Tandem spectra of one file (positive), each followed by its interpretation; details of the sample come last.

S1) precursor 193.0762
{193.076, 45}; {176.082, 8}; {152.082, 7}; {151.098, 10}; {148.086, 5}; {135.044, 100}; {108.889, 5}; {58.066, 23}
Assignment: Small ions: 58.066 C3H8N+. Formula: undetermined. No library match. Elutes at 8.0 min.

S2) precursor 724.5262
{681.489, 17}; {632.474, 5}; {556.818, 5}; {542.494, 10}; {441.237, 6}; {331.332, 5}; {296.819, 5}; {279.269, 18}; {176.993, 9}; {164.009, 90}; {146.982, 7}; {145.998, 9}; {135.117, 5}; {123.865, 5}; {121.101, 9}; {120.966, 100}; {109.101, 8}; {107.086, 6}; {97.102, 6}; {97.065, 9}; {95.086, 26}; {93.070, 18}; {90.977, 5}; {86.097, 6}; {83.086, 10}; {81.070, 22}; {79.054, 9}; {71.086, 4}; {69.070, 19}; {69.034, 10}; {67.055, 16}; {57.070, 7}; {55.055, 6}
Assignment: Ion formula C39H76NNaO7P+; adduct and structure open. Class: Glycerophospholipids. Estimated probability 0.93. Elutes at 11.8 min.
Fragment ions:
  441.237 = C21H39NaO6P+
  279.269 = C19H35O+
  176.993 = C3H7NaO5P+
  164.009 = C2H8NNaO4P+
  146.982 = C2H5NaO4P+
  145.998 = C2H6NNaO3P+
  135.117 = C10H15+
  121.101 = C9H13+
  109.101 = C8H13+
  107.086 = C8H11+
  97.102 = C7H13+
  97.065 = C6H9O+
  95.086 = C7H11+
  93.070 = C7H9+
  86.097 = C5H12N+
  83.086 = C6H11+
  81.070 = C6H9+
  79.054 = C6H7+
  69.070 = C5H9+
  69.034 = C4H5O+
  67.055 = C5H7+
  57.070 = C4H9+
  55.055 = C4H7+

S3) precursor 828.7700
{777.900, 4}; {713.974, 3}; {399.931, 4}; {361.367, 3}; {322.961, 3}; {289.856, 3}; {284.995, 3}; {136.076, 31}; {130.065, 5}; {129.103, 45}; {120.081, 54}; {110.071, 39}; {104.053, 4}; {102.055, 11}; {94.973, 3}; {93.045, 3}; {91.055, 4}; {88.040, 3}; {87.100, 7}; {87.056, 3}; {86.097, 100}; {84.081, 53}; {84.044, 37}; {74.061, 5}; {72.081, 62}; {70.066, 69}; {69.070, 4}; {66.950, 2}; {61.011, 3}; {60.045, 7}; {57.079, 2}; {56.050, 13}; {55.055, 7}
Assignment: Small ions: 136.076 C8H10NO+, 129.103 C6H13N2O+, 120.081 C8H10N+, 110.071 C5H8N3+, 102.055 C4H8NO2+, 86.097 C5H12N+, 84.081 C5H10N+, 84.044 C4H6NO+, 72.081 C4H10N+, 70.066 C4H8N+, 60.045 C2H6NO+, 56.050 C3H6N+, 55.055 C4H7+. Commonly read as 136.076 (tyrosine immonium), 120.081 (phenylalanine immonium), 110.071 (histidine immonium), though other structures fit. Formula: undetermined. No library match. Elutes at 4.6 min.

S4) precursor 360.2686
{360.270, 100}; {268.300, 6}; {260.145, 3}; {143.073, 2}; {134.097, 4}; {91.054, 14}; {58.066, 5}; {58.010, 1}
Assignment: Small ions: 134.097 C9H12N+, 91.054 C7H7+, 58.066 C3H8N+. Commonly read as 91.054 (benzyl or tropylium), though other structures fit. Formula: undetermined. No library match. Elutes at 9.1 min.

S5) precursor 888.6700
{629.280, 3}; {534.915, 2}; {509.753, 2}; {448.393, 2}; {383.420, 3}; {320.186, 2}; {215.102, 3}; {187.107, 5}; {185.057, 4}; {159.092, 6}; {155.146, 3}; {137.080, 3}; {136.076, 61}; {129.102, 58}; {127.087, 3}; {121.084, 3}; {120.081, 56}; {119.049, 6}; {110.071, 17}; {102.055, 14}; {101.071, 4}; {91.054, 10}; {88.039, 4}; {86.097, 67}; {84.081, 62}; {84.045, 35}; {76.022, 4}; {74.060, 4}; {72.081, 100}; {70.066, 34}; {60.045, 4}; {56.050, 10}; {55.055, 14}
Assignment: Small ions: 159.092 C10H11N2+, 136.076 C8H10NO+, 129.102 C6H13N2O+, 120.081 C8H10N+, 110.071 C5H8N3+, 102.055 C4H8NO2+, 91.054 C7H7+, 86.097 C5H12N+, 84.081 C5H10N+, 84.045 C4H6NO+, 72.081 C4H10N+, 70.066 C4H8N+, 56.050 C3H6N+, 55.055 C4H7+. Commonly read as 136.076 (tyrosine immonium), 120.081 (phenylalanine immonium), 110.071 (histidine immonium), though other structures fit. Formula: undetermined. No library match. Elutes at 4.4 min.

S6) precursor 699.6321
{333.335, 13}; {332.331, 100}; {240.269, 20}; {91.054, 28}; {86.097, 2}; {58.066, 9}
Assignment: Small ions: 91.054 C7H7+, 58.066 C3H8N+. Commonly read as 91.054 (benzyl or tropylium), though other structures fit. Formula: undetermined. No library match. Elutes at 6.7 min.

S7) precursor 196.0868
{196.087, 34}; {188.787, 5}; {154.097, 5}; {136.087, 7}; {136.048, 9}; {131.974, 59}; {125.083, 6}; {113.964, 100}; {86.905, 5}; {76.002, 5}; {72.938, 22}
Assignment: Formula: undetermined. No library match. Elutes at 8.9 min.

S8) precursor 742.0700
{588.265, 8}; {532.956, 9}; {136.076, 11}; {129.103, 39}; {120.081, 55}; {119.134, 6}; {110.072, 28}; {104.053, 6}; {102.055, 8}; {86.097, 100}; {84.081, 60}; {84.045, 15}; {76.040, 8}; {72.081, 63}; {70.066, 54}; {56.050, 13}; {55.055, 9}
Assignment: Small ions: 136.076 C8H10NO+, 129.103 C6H13N2O+, 120.081 C8H10N+, 110.072 C5H8N3+, 102.055 C4H8NO2+, 86.097 C5H12N+, 84.081 C5H10N+, 84.045 C4H6NO+, 76.040 C2H6NO2+, 72.081 C4H10N+, 70.066 C4H8N+, 56.050 C3H6N+, 55.055 C4H7+. Commonly read as 120.081 (phenylalanine immonium), 110.072 (histidine immonium), 86.097 (leucine or isoleucine immonium), though other structures fit. Formula: undetermined. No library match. Elutes at 5.8 min.

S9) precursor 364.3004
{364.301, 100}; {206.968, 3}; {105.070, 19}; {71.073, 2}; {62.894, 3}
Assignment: Tentative composition C26H38N+. Estimated probability 0.55. Elutes at 9.5 min.
Fragment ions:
  364.301 = C26H38N+ precursor
  105.070 = C8H9+

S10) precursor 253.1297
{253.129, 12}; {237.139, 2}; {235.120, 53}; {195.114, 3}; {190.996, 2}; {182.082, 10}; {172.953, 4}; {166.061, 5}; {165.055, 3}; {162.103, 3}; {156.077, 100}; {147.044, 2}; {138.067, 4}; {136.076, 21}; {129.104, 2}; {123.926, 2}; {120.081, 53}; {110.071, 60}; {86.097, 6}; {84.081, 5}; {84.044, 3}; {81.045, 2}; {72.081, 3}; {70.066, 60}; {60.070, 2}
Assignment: Likely Pro-His, O=C(O)C(Cc1cnc[nH]1)NC(=O)C1CCCN1 or a close isomer (C11H16N4O3, [M+H]+). Class: Carboxylic acids and derivatives. Estimated probability 0.74. Elutes at 0.5 min.
Fragment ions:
  253.129 = C11H17N4O3+ precursor
  235.120 = C11H15N4O2+
  182.082 = C9H12NO3+
  166.061 = C7H8N3O2+
  156.077 = C6H10N3O2+
  136.076 = C8H10NO+
  120.081 = C8H10N+
  110.071 = C5H8N3+
  86.097 = C5H12N+
  84.081 = C5H10N+
  70.066 = C4H8N+
Structure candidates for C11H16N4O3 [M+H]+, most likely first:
  Pro-His, O=C(O)C(Cc1cnc[nH]1)NC(=O)C1CCCN1 74%
  Histidylproline, NC(Cc1c[nH]cn1)C(=O)N1CCCC1C(=O)O 7%
  other 19%

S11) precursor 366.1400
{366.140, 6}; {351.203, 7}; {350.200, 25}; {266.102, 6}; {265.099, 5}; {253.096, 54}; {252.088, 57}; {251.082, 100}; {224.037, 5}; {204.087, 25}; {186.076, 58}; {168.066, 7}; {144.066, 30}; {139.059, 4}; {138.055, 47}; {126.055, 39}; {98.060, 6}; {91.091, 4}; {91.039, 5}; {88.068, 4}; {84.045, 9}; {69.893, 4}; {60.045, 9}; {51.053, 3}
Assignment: Likely formula C14H23NO10 ([M+H]+, ion C14H24NO10+). Class: Organooxygen compounds. Estimated probability 0.80. Elutes at 8.5 min.
Fragment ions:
  366.140 = C14H24NO10+ precursor
  266.102 = C13H16NO5+
  252.088 = C12H14NO5+
  204.087 = C8H14NO5+
  186.076 = C8H12NO4+
  168.066 = C8H10NO3+
  144.066 = C6H10NO3+
  138.055 = C7H8NO2+
  126.055 = C6H8NO2+
  98.060 = C5H8NO+
  91.039 = C3H7O3+
  84.045 = C4H6NO+
  60.045 = C2H6NO+
Structure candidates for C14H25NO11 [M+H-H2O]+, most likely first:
  Glycan Lacto-N-biose, CC(=O)NC1C(O)OC(CO)C(O)C1OC1OC(CO)C(O)C(O)C1O 13%
  beta-GalNAc-(1->4)-Gal, CC(=O)NC1C(OC2C(CO)OC(O)C(O)C2O)OC(CO)C(O)C1O 5%
  beta-GlcpNAc-(1->6)-Galp, CC(=O)NC1C(OCC2OC(O)C(O)C(O)C2O)OC(CO)C(O)C1O 4%
  beta-GalpNAc-(1->2)-Galp, CC(=O)NC1C(OC2C(O)OC(CO)C(O)C2O)OC(CO)C(O)C1O 4%
  GlcNAcbeta1-3Galbeta, CC(=O)NC1C(OC2C(O)C(O)OC(CO)C2O)OC(CO)C(O)C1O 4%
  other 70%

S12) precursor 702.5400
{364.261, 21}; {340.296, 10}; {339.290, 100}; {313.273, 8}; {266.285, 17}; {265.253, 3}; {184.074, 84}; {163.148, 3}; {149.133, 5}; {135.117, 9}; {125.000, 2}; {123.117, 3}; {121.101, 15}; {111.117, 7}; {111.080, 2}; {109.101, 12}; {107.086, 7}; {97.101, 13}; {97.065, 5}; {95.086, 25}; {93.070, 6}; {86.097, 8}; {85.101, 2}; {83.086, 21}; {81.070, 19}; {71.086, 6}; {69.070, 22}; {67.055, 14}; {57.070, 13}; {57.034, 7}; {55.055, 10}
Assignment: Probably PE O-34:2, C39H76NO7P, as [M+H]+. Estimated probability 0.88. Elutes at 9.3 min.
Fragment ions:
  364.261 = C18H39NO4P+
  339.290 = C21H39O3+
  313.273 = C19H37O3+
  266.285 = C18H36N+
  184.074 = C5H15NO4P+
  149.133 = C11H17+
  135.117 = C10H15+
  121.101 = C9H13+
  111.117 = C8H15+
  109.101 = C8H13+
  107.086 = C8H11+
  97.101 = C7H13+
  97.065 = C6H9O+
  95.086 = C7H11+
  93.070 = C7H9+
  86.097 = C5H12N+
  83.086 = C6H11+
  81.070 = C6H9+
  71.086 = C5H11+
  69.070 = C5H9+
  67.055 = C5H7+
  57.070 = C4H9+
  57.034 = C3H5O+
  55.055 = C4H7+

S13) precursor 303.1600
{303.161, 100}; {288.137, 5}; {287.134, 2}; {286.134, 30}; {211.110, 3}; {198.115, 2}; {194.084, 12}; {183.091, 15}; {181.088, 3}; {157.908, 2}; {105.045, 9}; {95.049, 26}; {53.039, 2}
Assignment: Losses from the precursor: NH3 to 286.134. Small ions: 105.045 C6H5N2+, 95.049 C6H7O+, 53.039 C4H5+. Formula: undetermined. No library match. Elutes at 4.6 min.

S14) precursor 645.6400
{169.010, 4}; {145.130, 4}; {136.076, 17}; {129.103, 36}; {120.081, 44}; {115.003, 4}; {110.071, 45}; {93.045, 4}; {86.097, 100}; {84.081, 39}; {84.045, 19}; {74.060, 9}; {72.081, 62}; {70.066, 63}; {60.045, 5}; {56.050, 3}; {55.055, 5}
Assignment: Small ions: 136.076 C8H10NO+, 129.103 C6H13N2O+, 120.081 C8H10N+, 110.071 C5H8N3+, 86.097 C5H12N+, 84.081 C5H10N+, 84.045 C4H6NO+, 74.060 C3H8NO+, 72.081 C4H10N+, 70.066 C4H8N+, 60.045 C2H6NO+, 55.055 C4H7+. Commonly read as 136.076 (tyrosine immonium), 120.081 (phenylalanine immonium), 110.071 (histidine immonium), though other structures fit. Ranked ion formulas (unconfirmed): C41H81N4O+, score 0.31. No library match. Elutes at 4.6 min.

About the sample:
Sample origin: Mus musculus
MS platform: Q Exactive
Study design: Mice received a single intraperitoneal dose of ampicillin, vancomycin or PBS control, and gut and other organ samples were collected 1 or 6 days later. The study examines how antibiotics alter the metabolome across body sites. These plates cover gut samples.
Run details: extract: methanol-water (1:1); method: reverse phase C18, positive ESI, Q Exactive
Dataset: ABX 3D Mouse Plates 1-16
